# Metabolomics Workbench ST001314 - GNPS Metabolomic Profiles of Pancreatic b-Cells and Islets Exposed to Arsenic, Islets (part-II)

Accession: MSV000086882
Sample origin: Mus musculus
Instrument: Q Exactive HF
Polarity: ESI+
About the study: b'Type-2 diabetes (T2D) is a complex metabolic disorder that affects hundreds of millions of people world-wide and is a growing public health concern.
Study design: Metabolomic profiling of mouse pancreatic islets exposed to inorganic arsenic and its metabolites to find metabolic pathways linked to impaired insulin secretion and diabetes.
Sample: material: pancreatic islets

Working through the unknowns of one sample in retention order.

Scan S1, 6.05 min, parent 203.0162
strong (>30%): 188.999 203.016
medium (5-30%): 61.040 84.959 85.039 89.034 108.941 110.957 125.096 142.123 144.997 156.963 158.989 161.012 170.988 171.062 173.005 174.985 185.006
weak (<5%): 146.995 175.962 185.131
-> Reads as calcium adduct ion (CaC5H11N2O2S+). (p = 0.80)

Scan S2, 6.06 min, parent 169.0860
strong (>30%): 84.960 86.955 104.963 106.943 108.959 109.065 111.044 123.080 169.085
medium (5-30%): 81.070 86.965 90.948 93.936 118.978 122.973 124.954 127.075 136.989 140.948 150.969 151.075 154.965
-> Ion C9H13O3+, likely [M+H]+ of C9H12O3; structure open. Much of the strong signal is not assigned to this ion.

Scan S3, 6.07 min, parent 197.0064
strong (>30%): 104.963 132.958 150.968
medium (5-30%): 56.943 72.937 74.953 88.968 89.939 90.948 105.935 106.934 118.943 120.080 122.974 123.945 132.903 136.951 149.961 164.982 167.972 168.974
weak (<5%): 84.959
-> Reads as inorganic or metal-containing ion. (p = 0.80)

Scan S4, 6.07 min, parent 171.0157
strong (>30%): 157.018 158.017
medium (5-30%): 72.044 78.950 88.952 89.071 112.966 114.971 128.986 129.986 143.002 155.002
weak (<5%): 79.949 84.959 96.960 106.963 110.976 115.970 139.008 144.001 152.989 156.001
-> No annotation.

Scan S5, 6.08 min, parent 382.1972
strong (>30%): 173.128 [C8H17N2O2+] 201.124 [C9H17N2O3+]
medium (5-30%): 86.096 [C5H12N+] 136.075 [C8H10NO+] 165.055 [C9H9O3+] 182.082 [C9H12NO3+]
weak (<5%): 70.065 [C4H8N+] 177.209 367.842
-> Ion C18H28N3O6+, likely [M+H]+ of C18H27N3O6; structure open. (p = 0.90)

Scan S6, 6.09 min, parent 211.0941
strong (>30%): 123.042 [C5H8NaO2+ (loss of C4H8O2)] 211.093 [C9H16NaO4+ precursor]
medium (5-30%): 84.960 104.963 132.902 132.958 150.968 168.946 179.027
weak (<5%): 72.937 80.948 90.947 118.943 142.062 152.043 164.950 164.978 165.052 [C7H10NaO3+ (loss of C2H6O)] 179.068 [C8H12NaO3+ (loss of CH4O)] 193.082 196.922 196.997
-> Ion formula probably C9H16NaO4+. A better scan would help confirm this. (p = 0.72)

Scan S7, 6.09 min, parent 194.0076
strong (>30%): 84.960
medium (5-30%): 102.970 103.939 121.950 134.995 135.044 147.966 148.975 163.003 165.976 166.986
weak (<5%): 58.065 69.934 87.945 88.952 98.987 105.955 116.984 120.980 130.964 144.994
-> Reads as inorganic or metal-containing ion. (p = 0.80)

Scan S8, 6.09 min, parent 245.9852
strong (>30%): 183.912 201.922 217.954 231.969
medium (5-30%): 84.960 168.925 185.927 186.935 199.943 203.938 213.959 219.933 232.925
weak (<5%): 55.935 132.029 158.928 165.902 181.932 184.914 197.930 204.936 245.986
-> Reads as inorganic or metal-containing ion. (p = 0.80)

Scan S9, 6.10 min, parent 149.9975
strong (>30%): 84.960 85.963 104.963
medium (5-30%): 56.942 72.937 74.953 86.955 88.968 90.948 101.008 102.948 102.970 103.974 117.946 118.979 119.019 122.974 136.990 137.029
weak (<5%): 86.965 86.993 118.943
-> Reads as inorganic or metal-containing ion. (p = 0.80)

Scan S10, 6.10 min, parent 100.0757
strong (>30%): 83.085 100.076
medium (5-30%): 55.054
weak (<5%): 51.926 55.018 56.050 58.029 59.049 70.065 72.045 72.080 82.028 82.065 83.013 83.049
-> Ion formula C5H10NO+; adduct and structure open.

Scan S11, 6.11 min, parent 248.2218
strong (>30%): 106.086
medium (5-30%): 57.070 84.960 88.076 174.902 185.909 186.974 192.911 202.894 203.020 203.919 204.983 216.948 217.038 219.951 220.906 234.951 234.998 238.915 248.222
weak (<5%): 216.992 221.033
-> Ion formula probably C13H30NO3+.

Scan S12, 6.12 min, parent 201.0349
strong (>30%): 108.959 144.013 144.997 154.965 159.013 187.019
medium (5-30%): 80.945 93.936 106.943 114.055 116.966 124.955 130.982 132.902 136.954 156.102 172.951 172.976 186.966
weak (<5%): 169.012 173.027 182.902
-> No annotation.

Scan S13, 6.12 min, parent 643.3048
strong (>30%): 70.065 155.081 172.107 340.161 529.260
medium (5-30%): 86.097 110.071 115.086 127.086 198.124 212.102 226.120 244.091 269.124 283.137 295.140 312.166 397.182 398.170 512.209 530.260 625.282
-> Unassigned.

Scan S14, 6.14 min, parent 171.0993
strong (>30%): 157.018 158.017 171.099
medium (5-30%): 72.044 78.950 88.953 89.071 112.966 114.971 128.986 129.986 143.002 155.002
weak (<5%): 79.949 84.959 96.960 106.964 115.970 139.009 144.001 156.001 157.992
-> Not annotated.

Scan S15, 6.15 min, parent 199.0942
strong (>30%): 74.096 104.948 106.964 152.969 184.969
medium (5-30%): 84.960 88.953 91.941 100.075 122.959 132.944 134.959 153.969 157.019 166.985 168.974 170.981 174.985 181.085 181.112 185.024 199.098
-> Unknown.

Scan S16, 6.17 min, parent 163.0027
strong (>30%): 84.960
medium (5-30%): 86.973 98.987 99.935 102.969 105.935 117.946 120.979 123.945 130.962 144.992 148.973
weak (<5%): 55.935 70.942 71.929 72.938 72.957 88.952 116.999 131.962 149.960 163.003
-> Reads as inorganic or metal-containing ion. (p = 0.80)

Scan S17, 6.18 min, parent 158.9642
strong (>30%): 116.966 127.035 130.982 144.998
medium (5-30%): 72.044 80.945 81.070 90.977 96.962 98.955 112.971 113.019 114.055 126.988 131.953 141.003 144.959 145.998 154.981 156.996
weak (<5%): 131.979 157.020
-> Mass differences fit HCN to 131.953.

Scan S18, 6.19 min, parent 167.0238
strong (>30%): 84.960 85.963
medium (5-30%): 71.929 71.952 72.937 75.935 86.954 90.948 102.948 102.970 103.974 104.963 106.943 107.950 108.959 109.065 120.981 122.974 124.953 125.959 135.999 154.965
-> Reads as inorganic or metal-containing ion. (p = 0.80)

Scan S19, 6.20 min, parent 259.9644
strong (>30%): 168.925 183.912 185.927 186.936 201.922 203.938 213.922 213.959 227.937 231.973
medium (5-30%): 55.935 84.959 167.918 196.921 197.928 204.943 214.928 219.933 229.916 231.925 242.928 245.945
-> Reads as inorganic or metal-containing ion. (p = 0.80)

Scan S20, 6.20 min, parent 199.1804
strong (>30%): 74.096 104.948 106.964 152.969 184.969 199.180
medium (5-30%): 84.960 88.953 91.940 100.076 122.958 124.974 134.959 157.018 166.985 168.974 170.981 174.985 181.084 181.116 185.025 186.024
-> Reads as inorganic or metal-containing ion. (p = 0.80)

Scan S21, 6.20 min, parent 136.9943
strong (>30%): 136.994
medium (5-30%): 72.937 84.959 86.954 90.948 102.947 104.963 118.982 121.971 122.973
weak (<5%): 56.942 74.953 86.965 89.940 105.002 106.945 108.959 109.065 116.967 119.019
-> Reads as inorganic or metal-containing ion. (p = 0.80)

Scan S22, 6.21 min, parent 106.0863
strong (>30%): 70.065 [C4H8N+ (loss of 2 H2O)] 88.076 [C4H10NO+ (loss of H2O)] 106.086 [C4H12NO2+ precursor]
medium (5-30%): 56.965 60.044 [C2H6NO+ (loss of C2H6O)] 79.054 88.952
weak (<5%): 70.980 91.055
-> Likely Diethanolamine, OCCNCCO (C4H11NO2, [M+H]+). Class: Organonitrogen compounds. (p = 0.90).
Possible structures for C4H11NO2 [M+H]+ (probability): Diethanolamine, OCCNCCO 90%; none of these 10%
